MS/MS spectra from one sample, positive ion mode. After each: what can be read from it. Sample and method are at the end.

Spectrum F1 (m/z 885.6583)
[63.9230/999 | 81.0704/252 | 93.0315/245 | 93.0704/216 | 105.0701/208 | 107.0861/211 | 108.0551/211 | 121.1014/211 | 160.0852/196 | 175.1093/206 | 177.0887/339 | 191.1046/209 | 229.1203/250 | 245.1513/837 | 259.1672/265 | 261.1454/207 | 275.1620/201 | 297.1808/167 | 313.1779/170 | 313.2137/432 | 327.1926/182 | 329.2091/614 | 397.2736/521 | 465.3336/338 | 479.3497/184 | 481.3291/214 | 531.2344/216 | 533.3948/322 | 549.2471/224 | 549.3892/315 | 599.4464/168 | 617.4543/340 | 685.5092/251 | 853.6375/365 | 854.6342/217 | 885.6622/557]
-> Small ions: 107.0861 C8H11+, 105.0701 C8H9+, 93.0704 C7H9+, 81.0704 C6H9+. RT = 8.4 min

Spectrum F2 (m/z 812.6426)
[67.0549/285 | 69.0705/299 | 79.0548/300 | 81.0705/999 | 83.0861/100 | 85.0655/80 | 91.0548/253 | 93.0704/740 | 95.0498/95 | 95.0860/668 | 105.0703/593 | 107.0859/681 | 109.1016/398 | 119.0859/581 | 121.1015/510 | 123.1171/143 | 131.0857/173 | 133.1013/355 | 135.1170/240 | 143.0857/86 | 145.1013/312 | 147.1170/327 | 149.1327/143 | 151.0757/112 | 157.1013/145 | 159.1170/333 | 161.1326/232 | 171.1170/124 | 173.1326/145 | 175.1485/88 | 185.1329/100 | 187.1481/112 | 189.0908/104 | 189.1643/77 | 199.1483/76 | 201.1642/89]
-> Small ions: 173.1326 C13H17+, 171.1170 C13H15+, 161.1326 C12H17+, 159.1170 C12H15+, 157.1013 C12H13+, 151.0757 C9H11O2+, 149.1327 C11H17+, 147.1170 C11H15+, 145.1013 C11H13+, 143.0857 C11H11+, 135.1170 C10H15+, 133.1013 C10H13+, 131.0857 C10H11+, 123.1171 C9H15+, 119.0859 C9H11+, 109.1016 C8H13+, 107.0859 C8H11+, 105.0703 C8H9+, 95.0860 C7H11+, 95.0498 C6H7O+, 93.0704 C7H9+, 91.0548 C7H7+, 85.0655 C5H9O+, 83.0861 C6H11+, 81.0705 C6H9+, 79.0548 C6H7+. RT = 8.4 min

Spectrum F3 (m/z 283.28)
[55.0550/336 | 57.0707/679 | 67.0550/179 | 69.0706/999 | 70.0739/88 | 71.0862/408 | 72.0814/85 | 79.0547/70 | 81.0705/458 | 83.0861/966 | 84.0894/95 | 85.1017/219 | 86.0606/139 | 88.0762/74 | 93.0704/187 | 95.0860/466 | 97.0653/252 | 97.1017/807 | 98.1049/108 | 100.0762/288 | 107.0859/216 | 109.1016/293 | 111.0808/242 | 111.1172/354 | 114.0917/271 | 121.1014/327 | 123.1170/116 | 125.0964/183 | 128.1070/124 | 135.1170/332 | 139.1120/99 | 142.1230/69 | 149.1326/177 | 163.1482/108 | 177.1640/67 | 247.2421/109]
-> Small ions: 83.0861 C6H11+, 81.0705 C6H9+, 79.0547 C6H7+, 72.0814 C4H10N+. RT = 8.4 min

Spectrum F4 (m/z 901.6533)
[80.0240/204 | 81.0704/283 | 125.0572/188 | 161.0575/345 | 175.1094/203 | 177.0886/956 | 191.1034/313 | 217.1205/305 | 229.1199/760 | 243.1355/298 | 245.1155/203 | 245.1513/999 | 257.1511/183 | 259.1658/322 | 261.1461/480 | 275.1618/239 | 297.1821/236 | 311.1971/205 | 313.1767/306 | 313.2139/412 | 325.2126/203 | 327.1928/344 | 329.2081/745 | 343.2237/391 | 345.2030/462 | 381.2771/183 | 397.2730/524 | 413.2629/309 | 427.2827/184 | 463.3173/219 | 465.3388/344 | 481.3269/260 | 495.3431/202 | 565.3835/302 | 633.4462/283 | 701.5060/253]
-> Small ions: 81.0704 C6H9+, 80.0240 C3H2N3+. RT = 8.4 min

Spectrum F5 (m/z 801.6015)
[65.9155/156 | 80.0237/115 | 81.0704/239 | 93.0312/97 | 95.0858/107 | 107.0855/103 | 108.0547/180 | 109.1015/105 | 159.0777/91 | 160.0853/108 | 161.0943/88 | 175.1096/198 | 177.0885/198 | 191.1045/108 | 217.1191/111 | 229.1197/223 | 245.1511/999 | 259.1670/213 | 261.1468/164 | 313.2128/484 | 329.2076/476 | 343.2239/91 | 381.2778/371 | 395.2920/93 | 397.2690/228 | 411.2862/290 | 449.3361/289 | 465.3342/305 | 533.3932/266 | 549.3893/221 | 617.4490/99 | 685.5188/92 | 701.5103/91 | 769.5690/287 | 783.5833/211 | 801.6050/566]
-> Small ions: 109.1015 C8H13+, 107.0855 C8H11+, 95.0858 C7H11+, 81.0704 C6H9+. RT = 8.4 min

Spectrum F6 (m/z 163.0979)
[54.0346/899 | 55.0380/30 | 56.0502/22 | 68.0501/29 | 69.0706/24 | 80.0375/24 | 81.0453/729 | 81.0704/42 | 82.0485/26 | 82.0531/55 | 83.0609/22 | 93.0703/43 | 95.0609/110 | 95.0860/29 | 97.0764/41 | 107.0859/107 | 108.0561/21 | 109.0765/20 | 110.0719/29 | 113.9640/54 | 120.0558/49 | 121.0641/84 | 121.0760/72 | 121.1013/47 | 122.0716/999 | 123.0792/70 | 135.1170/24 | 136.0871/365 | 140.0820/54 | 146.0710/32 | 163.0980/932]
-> Small ions: 136.0871 C7H10N3+, 122.0716 C6H8N3+, 121.0760 C7H9N2+, 107.0859 C8H11+, 95.0609 C5H7N2+, 81.0453 C4H5N2+. RT = 8.4 min

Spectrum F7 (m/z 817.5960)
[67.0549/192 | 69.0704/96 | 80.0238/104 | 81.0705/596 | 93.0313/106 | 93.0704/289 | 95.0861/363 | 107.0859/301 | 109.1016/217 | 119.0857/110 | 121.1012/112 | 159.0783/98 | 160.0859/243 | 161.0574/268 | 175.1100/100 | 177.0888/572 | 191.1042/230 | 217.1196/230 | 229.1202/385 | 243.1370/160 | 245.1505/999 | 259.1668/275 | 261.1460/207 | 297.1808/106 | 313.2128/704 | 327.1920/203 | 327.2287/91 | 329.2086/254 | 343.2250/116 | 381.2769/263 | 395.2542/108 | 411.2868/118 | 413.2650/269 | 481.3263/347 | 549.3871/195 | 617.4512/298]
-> Small ions: 119.0857 C9H11+, 109.1016 C8H13+, 107.0859 C8H11+, 95.0861 C7H11+, 93.0704 C7H9+, 81.0705 C6H9+, 69.0704 C5H9+. RT = 8.4 min

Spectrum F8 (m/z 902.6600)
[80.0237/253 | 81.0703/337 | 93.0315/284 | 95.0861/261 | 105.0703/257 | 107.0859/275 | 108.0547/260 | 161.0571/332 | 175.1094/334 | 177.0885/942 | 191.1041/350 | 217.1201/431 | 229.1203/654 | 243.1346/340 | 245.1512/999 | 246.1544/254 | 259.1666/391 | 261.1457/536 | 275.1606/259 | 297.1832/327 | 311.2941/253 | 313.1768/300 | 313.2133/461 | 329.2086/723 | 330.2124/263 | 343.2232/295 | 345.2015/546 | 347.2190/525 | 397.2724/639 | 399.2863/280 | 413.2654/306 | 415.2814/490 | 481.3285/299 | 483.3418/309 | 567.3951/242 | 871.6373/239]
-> Small ions: 107.0859 C8H11+, 105.0703 C8H9+, 95.0861 C7H11+, 81.0703 C6H9+. RT = 8.4 min

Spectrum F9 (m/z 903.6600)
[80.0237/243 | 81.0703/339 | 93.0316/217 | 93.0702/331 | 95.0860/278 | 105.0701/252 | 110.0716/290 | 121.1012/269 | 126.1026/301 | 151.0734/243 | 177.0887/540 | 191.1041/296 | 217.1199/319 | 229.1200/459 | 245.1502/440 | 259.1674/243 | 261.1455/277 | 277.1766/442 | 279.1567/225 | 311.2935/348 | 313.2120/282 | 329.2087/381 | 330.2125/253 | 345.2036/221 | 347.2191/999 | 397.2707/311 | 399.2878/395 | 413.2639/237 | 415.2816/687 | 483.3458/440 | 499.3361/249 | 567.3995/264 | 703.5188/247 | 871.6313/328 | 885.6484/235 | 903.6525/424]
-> Small ions: 126.1026 C6H12N3+, 110.0716 C5H8N3+, 105.0701 C8H9+, 95.0860 C7H11+, 93.0702 C7H9+, 81.0703 C6H9+. RT = 8.4 min

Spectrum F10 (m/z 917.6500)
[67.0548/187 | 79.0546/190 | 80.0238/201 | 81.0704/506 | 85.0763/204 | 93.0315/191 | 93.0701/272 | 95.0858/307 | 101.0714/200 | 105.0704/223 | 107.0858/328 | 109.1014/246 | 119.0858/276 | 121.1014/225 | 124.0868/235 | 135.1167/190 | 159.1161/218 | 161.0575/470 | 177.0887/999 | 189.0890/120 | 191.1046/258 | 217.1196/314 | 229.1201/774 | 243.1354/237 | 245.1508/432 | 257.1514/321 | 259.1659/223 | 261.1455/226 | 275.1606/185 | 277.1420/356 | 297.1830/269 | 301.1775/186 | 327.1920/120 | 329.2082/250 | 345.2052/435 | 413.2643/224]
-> Small ions: 135.1167 C10H15+, 124.0868 C6H10N3+, 119.0858 C9H11+, 109.1014 C8H13+, 107.0858 C8H11+, 105.0704 C8H9+, 101.0714 C4H9N2O+, 95.0858 C7H11+, 93.0701 C7H9+, 85.0763 C4H9N2+, 81.0704 C6H9+, 79.0546 C6H7+, 67.0548 C5H7+. RT = 8.4 min

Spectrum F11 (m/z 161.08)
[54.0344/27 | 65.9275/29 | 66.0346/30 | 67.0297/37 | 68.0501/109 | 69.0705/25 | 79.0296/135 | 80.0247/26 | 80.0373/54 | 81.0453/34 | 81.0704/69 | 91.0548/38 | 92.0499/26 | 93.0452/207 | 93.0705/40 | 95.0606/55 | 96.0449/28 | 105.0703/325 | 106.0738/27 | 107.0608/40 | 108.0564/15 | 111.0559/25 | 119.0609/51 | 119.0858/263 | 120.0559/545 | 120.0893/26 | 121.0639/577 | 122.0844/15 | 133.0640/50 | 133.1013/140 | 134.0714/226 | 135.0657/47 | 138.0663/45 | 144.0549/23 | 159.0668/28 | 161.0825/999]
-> Small ions: 135.0657 C5H11O4+, 107.0608 C6H7N2+, 95.0606 C5H7N2+, 93.0705 C7H9+, 93.0452 C5H5N2+, 81.0704 C6H9+, 81.0453 C4H5N2+, 79.0296 C4H3N2+, 68.0501 C4H6N+, 67.0297 C3H3N2+. RT = 8.4 min

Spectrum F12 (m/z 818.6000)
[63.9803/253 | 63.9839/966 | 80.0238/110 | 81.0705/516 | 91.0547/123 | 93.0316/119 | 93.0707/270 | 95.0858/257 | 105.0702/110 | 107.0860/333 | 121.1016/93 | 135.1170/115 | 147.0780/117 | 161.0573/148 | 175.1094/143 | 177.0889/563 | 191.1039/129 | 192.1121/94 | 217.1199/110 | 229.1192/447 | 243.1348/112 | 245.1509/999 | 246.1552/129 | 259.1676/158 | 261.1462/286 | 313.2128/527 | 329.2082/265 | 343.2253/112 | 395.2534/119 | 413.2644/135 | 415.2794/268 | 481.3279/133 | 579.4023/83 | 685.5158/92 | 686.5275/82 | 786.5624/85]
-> Small ions: 135.1170 C10H15+, 107.0860 C8H11+, 105.0702 C8H9+, 95.0858 C7H11+, 91.0547 C7H7+, 81.0705 C6H9+. RT = 8.5 min

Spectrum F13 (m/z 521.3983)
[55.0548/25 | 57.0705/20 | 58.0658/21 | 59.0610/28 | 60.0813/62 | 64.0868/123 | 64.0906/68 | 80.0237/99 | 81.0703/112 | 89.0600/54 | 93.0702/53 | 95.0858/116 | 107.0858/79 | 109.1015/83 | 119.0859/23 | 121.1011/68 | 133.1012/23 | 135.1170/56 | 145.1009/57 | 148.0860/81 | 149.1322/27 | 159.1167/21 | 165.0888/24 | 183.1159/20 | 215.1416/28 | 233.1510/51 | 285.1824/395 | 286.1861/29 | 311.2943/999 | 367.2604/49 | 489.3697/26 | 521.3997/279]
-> Small ions: 145.1009 C11H13+, 135.1170 C10H15+, 109.1015 C8H13+, 107.0858 C8H11+, 95.0858 C7H11+, 93.0702 C7H9+, 89.0600 C4H9O2+, 81.0703 C6H9+, 60.0813 C3H10N+. RT = 8.5 min

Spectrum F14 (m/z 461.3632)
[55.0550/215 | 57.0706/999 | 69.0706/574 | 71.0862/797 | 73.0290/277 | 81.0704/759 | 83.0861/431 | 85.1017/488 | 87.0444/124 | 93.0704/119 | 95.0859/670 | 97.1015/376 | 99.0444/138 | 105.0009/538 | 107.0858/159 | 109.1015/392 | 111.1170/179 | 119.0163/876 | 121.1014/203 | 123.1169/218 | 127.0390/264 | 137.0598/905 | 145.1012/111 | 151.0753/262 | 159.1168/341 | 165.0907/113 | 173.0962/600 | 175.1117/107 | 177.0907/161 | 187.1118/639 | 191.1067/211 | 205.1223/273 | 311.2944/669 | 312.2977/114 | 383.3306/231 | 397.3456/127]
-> Small ions: 159.1168 C12H15+, 145.1012 C11H13+, 127.0390 C6H7O3+, 123.1169 C9H15+, 111.1170 C8H15+, 109.1015 C8H13+, 107.0858 C8H11+, 99.0444 C5H7O2+, 97.1015 C7H13+, 95.0859 C7H11+, 93.0704 C7H9+, 87.0444 C4H7O2+, 85.1017 C6H13+, 83.0861 C6H11+, 81.0704 C6H9+, 73.0290 C3H5O2+, 71.0862 C5H11+. RT = 8.5 min

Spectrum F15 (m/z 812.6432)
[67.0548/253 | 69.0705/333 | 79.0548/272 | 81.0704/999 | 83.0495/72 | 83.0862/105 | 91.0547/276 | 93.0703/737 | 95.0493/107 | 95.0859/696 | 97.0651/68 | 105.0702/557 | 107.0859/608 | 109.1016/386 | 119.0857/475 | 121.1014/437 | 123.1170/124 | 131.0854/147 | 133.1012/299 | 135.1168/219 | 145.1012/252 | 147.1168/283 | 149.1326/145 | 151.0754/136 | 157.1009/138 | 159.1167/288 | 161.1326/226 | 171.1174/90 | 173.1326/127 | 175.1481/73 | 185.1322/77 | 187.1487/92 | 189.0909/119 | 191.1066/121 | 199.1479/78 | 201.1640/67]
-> Small ions: 173.1326 C13H17+, 171.1174 C13H15+, 161.1326 C12H17+, 159.1167 C12H15+, 149.1326 C11H17+, 147.1168 C11H15+, 145.1012 C11H13+, 135.1168 C10H15+, 133.1012 C10H13+, 131.0854 C10H11+, 123.1170 C9H15+, 119.0857 C9H11+, 109.1016 C8H13+, 107.0859 C8H11+, 105.0702 C8H9+, 97.0651 C6H9O+, 95.0859 C7H11+, 95.0493 C6H7O+, 93.0703 C7H9+, 91.0547 C7H7+, 83.0862 C6H11+, 83.0495 C5H7O+, 81.0704 C6H9+, 79.0548 C6H7+, 69.0705 C5H9+, 67.0548 C5H7+. RT = 8.5 min

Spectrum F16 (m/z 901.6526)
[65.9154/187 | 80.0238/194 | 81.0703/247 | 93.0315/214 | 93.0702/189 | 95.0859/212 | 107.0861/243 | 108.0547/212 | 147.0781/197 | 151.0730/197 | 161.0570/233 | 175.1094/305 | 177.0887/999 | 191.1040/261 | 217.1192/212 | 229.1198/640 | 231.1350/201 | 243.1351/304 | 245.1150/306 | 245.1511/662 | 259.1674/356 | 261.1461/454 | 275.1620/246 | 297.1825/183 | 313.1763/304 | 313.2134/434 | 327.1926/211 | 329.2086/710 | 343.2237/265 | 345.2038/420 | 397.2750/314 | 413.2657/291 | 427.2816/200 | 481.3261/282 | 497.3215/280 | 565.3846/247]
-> Small ions: 107.0861 C8H11+, 95.0859 C7H11+, 93.0702 C7H9+, 81.0703 C6H9+. RT = 8.5 min

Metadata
Organism: Euphorbiaceae
Instrument: Q-Exactive Plus
Preparation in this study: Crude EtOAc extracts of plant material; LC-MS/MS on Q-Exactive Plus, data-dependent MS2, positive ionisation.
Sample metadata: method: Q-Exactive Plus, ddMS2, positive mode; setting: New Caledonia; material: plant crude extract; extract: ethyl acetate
Study: New Caledonian Euphorbiaceae part2
MassIVE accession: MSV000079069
